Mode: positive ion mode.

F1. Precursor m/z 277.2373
85.1012 25 C6H13+
87.0444 7 C4H7O2+
89.0597 100
93.0699 8 C7H9+
95.0857 10 C7H11+
105.0700 6 C8H9+
107.0705 7 C4H11O3+
107.0855 9 C8H11+
109.1014 6 C8H13+
119.0858 9 C9H11+
121.1016 7 C9H13+
133.0858 17
133.1013 8 C10H13+
143.0857 6
145.1018 8
147.0441 30
147.1168 6 C11H15+
149.0960 8
151.0968 31 C6H15O4+
157.1010 8
159.1170 7
161.0960 7
165.0547 43
173.1330 9
175.1121 10
185.1324 10
187.1483 6
199.1501 6
203.1069 16
217.1230 8
217.1592 7
219.1378 7
221.1168 22
231.1386 8
259.1335 8
259.1694 15
Call: [M+H]+ of C15H32O4; best candidate, uncertain: 2-[2-(2-nonoxyethoxy)ethoxy]ethanol, CCCCCCCCCOCCOCCOCCO. Class: Organooxygen compounds. Elutes at 10.1 min.
Possible structures for C15H32O4 [M+H]+ (probability): 2-[2-(2-nonoxyethoxy)ethoxy]ethanol, CCCCCCCCCOCCOCCOCCO 57% | none of these 43%

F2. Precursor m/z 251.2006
79.0545 9 C6H7+
81.0701 26 C6H9+
83.0858 10 C6H11+
91.0542 10 C7H7+
93.0700 24 C7H9+
95.0856 35 C7H11+
97.0649 37 C6H9O+
105.0699 9 C8H9+
107.0857 22 C8H11+
109.0650 20 C7H9O+
109.1013 21 C8H13+
111.0806 11 C7H11O+
119.0857 18 C9H11+
121.1012 38 C9H13+
123.0804 13 C8H11O+
125.0963 9 C8H13O+
133.1014 22 C10H13+
135.1167 22 C10H15+
137.0961 9 C9H13O+
145.1013 11
147.1168 11 C11H15+
149.0235 72
149.0962 10 C10H13O+
149.1323 12 C11H17+
151.1118 11 C10H15O+
159.1169 15
173.1326 9 C13H17+ (loss of C3H10O2)
175.1482 15 C13H19+ (loss of C3H8O2)
177.0553 14
177.0914 8
193.1585 22 C13H21O+ (loss of C3H6O)
209.1171 16
215.1802 21 C16H23+ (loss of 2 H2O)
233.1540 60
233.1888 16
251.2008 100 C16H27O2+ precursor
Call: Ion formula C16H27O2+; adduct and structure open. Elutes at 10.1 min.

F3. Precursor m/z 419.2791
81.0699 2 C6H9+
83.0856 2 C6H11+
85.0651 4 C5H9O+
86.0607 2
90.0840 2
95.0859 5 C7H11+
97.1012 3 C7H13+
105.0699 3 C8H9+
107.0492 2 C7H7O+
107.0852 5 C8H11+
109.1013 4 C8H13+
119.0858 3 C9H11+
121.1016 4 C9H13+
123.0804 2 C8H11O+
123.1169 3 C9H15+
125.0958 5 C8H13O+
135.1175 2 C10H15+
137.0963 4 C9H13O+
151.1118 3 C10H15O+
153.1272 3 C10H17O+
159.1174 2 C12H15+
163.1119 3 C11H15O+
171.1160 2 C13H15+
173.1328 2 C13H17+
179.1069 3 C11H15O2+
180.1142 2
181.1221 22 C11H17O2+
185.1318 2 C14H17+
191.1074 3 C12H15O2+
209.1170 30 C12H17O3+
267.1359 2
321.1711 5
351.9233 2
391.1470 6
401.2326 7
419.2803 100 C25H39O5+ precursor
Call: [M+H]+ of C25H38O5; best candidate, uncertain: CCc1oc(C(C)C(O)C(C)=C2OC(C(C)CC)C(C)C(=O)C2C)c(C)c(=O)c1C. Elutes at 10.1 min.
Possible structures for C25H38O5 [M+H]+ (probability): CCc1oc(C(C)C(O)C(C)=C2OC(C(C)CC)C(C)C(=O)C2C)c(C)c(=O)c1C 64% | none of these 36%

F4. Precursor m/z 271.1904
81.0701 14 C6H9+
83.0856 8 C6H11+
85.0650 5 C5H9O+
91.0545 6 C7H7+
93.0699 13 C7H9+
95.0856 23 C7H11+
97.0649 6 C6H9O+
97.1012 8 C7H13+
105.0699 8 C8H9+
107.0858 10 C8H11+
109.1013 19 C8H13+
111.0806 6 C7H11O+
119.0855 21 C9H11+
121.1012 9 C9H13+
123.0804 11 C8H11O+
133.1013 19 C10H13+
135.1168 7 C10H15+
137.0962 18 C9H13O+
147.1169 13 C11H15+
149.1324 7 C11H17+
151.1119 5 C10H15O+
151.1481 6 C11H19+
155.1067 5 C9H15O2+
161.1326 7 C12H17+
169.1223 14 C10H17O2+
175.1482 51 C13H19+ (loss of C2H8O4)
185.1327 14 C14H17+ (loss of CH10O4)
193.1587 29 C13H21O+ (loss of C2H6O3)
203.1432 16 C14H19O+ (loss of CH8O3)
211.1481 5
221.1537 25 C14H21O2+ (loss of CH6O2)
229.1602 5
230.0896 7
239.1640 7 C14H23O3+ (loss of CH4O)
253.1582 6
257.1749 100 C14H25O4+ (loss of CH2)
Call: Tentatively the lipid FA 14:2;O2 methyl ester (C15H26O4, [M+H]+). Elutes at 10.0 min.

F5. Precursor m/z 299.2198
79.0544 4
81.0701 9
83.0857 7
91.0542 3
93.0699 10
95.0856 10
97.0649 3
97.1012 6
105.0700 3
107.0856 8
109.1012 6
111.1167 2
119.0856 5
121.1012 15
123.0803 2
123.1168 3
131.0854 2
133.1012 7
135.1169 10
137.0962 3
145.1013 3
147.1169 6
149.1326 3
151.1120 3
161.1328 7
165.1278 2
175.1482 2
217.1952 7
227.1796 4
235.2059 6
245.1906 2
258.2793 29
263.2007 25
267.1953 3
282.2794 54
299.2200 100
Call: Best ion formula, uncertain: C15H32NaO4+. Another ion of the same compound would help confirm this. Elutes at 10.0 min.

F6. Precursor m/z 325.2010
81.0702 5 C6H9+
83.0492 3
95.0856 7 C7H11+
97.0648 4
107.0856 5 C8H11+
109.1013 9 C8H13+
111.0437 7 C6H7O2+
115.0389 3
121.1013 6 C9H13+
123.0804 4
123.1171 3
125.0597 3
131.0855 4
133.1014 5 C10H13+
135.0808 4
135.1168 4
137.0961 3
147.1168 4
149.0962 3
153.0546 9 C8H9O3+
159.1170 4
163.1118 3
181.0499 4 C9H9O4+
181.1230 4
191.1066 6 C12H15O2+
209.1173 100 C12H17O3+
219.1019 4
237.1123 90 C13H17O4+ (loss of C5H12O)
269.1385 20 C14H21O5+ (loss of C4H8)
289.2166 4
293.1759 10 C17H25O4+ (loss of CH4O)
307.2265 6
307.2627 4
Call: C18H29O5+; most likely C18H28O5 as [M+H]+. No structure assigned. Elutes at 10.1 min.

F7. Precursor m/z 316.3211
81.0701 4 C6H9+
83.0857 2 C6H11+
85.0650 3 C5H9O+
85.1014 2 C6H13+
88.0758 7 C4H10NO+
93.0698 2 C7H9+
95.0857 4 C7H11+
97.0649 2 C6H9O+
99.0802 2 C6H11O+
102.0914 2 C5H12NO+
106.0863 8 C4H12NO2+
107.0855 3 C8H11+
109.1012 5 C8H13+
119.0854 2
121.1014 3 C9H13+
122.1046 1
123.1166 2 C9H15+
133.1008 2
135.1171 3 C10H15+
147.1167 2
149.0597 2
149.1324 1 C11H17+
150.0632 2
165.1274 2
203.1794 2
239.2013 1
248.2089 2
249.1854 6
263.2005 1
266.2201 6
267.1958 17
281.2112 2
298.1879 2
298.3113 4 C19H40NO+ (loss of H2O)
299.1654 1
316.3213 100 C19H42NO2+ precursor
Call: C19H42NO2+; most likely C19H41NO2 as [M+H]+. No structure assigned. This scan alone may not settle the call. Elutes at 10.0 min.
Possible structures for C19H38O2 [M+NH4]+ (probability): FA 19:0, CCCCCCCCCCCCCCCCCCC(=O)O 19% | Methyl stearate, CCCCCCCCCCCCCCCCCC(=O)OC 18% | none of these 63%

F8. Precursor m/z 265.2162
79.0544 4 C6H7+
81.0701 15 C6H9+
83.0857 6 C6H11+
85.0650 4 C5H9O+
91.0544 5 C7H7+
93.0700 12 C7H9+
95.0497 3 C6H7O+
95.0857 23 C7H11+
97.0650 13 C6H9O+
105.0699 5 C8H9+
107.0857 12 C8H11+
109.1012 17 C8H13+
119.0855 8 C9H11+
121.1014 12 C9H13+
123.0808 6 C8H11O+
123.1170 9 C9H15+
125.0964 7 C8H13O+
133.1012 8 C10H13+
135.1166 8 C10H15+
137.0963 7 C9H13O+
145.1014 6 C11H13+
147.1170 6 C11H15+
149.0961 5 C10H13O+
149.1327 8 C11H17+
151.1120 4 C10H15O+
159.1171 8
163.1118 5 C11H15O+
165.1274 4 C11H17O+
177.1275 4 C12H17O+ (loss of C5H12O)
189.1641 5 C14H21+ (loss of C3H8O2)
205.1582 5 C14H21O+ (loss of C3H8O)
209.1174 7
229.1958 6 C17H25+ (loss of 2 H2O)
247.1704 4
247.2062 7 C17H27O+ (loss of H2O)
265.2165 100 C17H29O2+ precursor
Call: Ion formula C17H29O2+; adduct and structure open. This scan alone may not settle the call. Elutes at 10.2 min.

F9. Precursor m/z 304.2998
91.0542 49 C7H7+
212.2373 28 C14H30N+ (loss of C7H8)
304.3000 100 C21H38N+ precursor
Call: Benzododecinium, CCCCCCCCCCCC[N+](C)(C)Cc1ccccc1 or a close isomer (C21H38N, [M]+). Elutes at 10.1 min.
Possible structures for C21H38N [M]+ (probability): Benzododecinium, CCCCCCCCCCCC[N+](C)(C)Cc1ccccc1 97% | none of these 3%

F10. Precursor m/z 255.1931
79.0545 4 C6H7+
81.0700 12 C6H9+
83.0856 6 C6H11+
93.0698 10 C7H9+
95.0492 4 C6H7O+
95.0855 14 C7H11+
97.0649 7 C6H9O+
105.0334 4 C7H5O+
107.0857 13 C8H11+
109.0649 4 C7H9O+
109.1013 14 C8H13+
111.0441 4 C6H7O2+
111.0806 6 C7H11O+
119.0858 6 C9H11+
121.1013 12 C9H13+
123.0804 6 C8H11O+
123.1170 7 C9H15+
125.0963 4 C8H13O+
127.1118 5 C8H15O+
135.0802 5 C9H11O+
135.1169 8 C10H15+
137.0963 9 C9H13O+
139.0753 5 C8H11O2+
149.1325 5 C11H17+
159.1173 4 C12H15+ (loss of C3H12O3)
191.1796 8 C14H23+ (loss of CH2O2 + H2O)
194.1092 4
195.1378 16 C12H19O2+ (loss of C3H8O)
209.1339 4
209.1903 8 C14H25O+ (loss of CH2O2)
219.1744 7 C15H23O+ (loss of 2 H2O)
237.1276 7
237.1485 4
237.1848 26 C15H25O2+ (loss of H2O)
240.1148 7
255.1941 100 C15H27O3+ precursor
Call: Best ion formula, uncertain: C15H27O3+. Elutes at 10.0 min.

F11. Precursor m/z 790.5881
99.0802 6 C6H11O+
101.0959 7 C6H13O+
109.9536 4
115.0756 25 C6H11O2+
117.0911 100 C6H13O2+
175.1328 45 C9H19O3+
233.1746 13 C12H25O4+
275.9030 5
468.7529 5
Call: Likely CC(O)COC(C)COC(C)COC(C)COC(C)COC(C)COC(C)COC(C)COC(C)COC(C)COC(C)COC(C)COC(C)CO (C39H80O14, [M+NH4]+). Class: Organooxygen compounds. Elutes at 10.1 min.
Possible structures for C39H80O14 [M+NH4]+ (probability): CC(O)COC(C)COC(C)COC(C)COC(C)COC(C)COC(C)COC(C)COC(C)COC(C)COC(C)COC(C)COC(C)CO 75% | none of these 25%

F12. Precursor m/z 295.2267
81.0702 27 C6H9+
83.0858 12 C6H11+
85.0647 11 C5H9O+
85.1016 15 C6H13+
89.0598 66
90.0630 25
93.0697 13 C7H9+
95.0856 41 C7H11+
97.0648 10 C6H9O+
107.0855 17 C8H11+
109.0646 11 C7H9O+
109.1013 34 C8H13+
111.0803 10 C7H11O+
119.0854 15 C9H11+
121.1011 23 C9H13+
123.0803 11 C8H11O+
123.1169 18 C9H15+
125.0960 10 C8H13O+
133.0857 13
133.1015 16 C10H13+
134.0892 9
135.1167 21 C10H15+
137.0962 9 C9H13O+
147.1168 12 C11H15+
149.1321 12 C11H17+
151.0966 46
152.1002 28
159.1165 9 C12H15+
161.1324 16 C12H17+
165.0182 22
191.1801 15 C14H23+
205.0860 20
267.2324 20 C17H31O2+ (loss of CO)
277.2157 30 C18H29O2+ (loss of H2O)
278.2426 21
295.2264 100 C18H31O3+ precursor
Call: C18H31O3+; most likely C18H30O3 as [M+H]+. No structure assigned. Elutes at 10.0 min.

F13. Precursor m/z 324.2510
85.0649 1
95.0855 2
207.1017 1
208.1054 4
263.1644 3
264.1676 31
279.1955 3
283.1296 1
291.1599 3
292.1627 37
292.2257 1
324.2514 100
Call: Best ion formula, uncertain: C17H35NNaO3+. Another ion of the same compound would help confirm this. Elutes at 10.2 min.

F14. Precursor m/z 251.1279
95.0857 4
107.0857 4
121.1010 4
133.1016 3
145.1012 3
149.0235 100 C8H5O3+
161.1327 4
177.0548 17 C10H9O3+ (loss of C4H10O)
215.1791 4
233.1539 20
Call: C14H19O4+; most likely C14H18O4 as [M+H]+. No structure assigned. Class: Benzene and substituted derivatives. Elutes at 10.1 min.
Possible structures for C14H18O4 [M+H]+ (probability): 2-O-butyl 1-O-ethyl benzene-1,2-dicarboxylate, CCCCOC(=O)c1ccccc1C(=O)OCC 30% | 1-O-ethyl 2-O-(2-methylpropyl) benzene-1,2-dicarboxylate, CCOC(=O)c1ccccc1C(=O)OCC(C)C 4% | none of these 66%

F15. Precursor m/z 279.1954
81.0700 1 C6H9+
93.0700 1 C7H9+
95.0493 1 C6H7O+
95.0858 2 C7H11+
105.0699 1 C8H9+
107.0856 1 C8H11+
109.1013 1 C8H13+
119.0859 1 C9H11+
121.1011 2 C9H13+
123.0446 1 C7H7O2+
125.0600 1 C7H9O2+
131.0857 1 C10H11+
133.0649 1 C9H9O+
133.1011 1 C10H13+
135.0446 1
135.1168 2 C10H15+
145.1010 1 C11H13+
149.0236 1
149.0963 5 C10H13O+
155.0707 1 C8H11O3+
163.1118 2 C11H15O+
167.0705 1 C9H11O3+
173.0959 1
191.1069 5 C12H15O2+ (loss of C5H12O)
201.0466 1
205.1588 3 C14H21O+ (loss of C3H6O2)
219.0572 14
219.1747 5 C15H23O+ (loss of C2H4O2)
223.1332 8 C13H19O3+ (loss of C4H8)
247.1695 2 C16H23O2+ (loss of CH4O)
249.1481 1 C15H21O3+ (loss of C2H6)
251.1433 1
261.1857 1 C17H25O2+ (loss of H2O)
261.2214 1
264.1720 3 C16H24O3+•
279.1958 100 C17H27O3+ precursor
Call: C17H27O3+; most likely C17H26O3 as [M+H]+. No structure assigned. Elutes at 10.1 min.

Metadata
Source given for the study: environmental samples
Instrument: Q Exactive
Method: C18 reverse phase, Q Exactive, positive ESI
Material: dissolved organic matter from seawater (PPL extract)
Extract: solid phase extraction (PPL), methanol
Data set: Lab ETNP 2017 and 2018
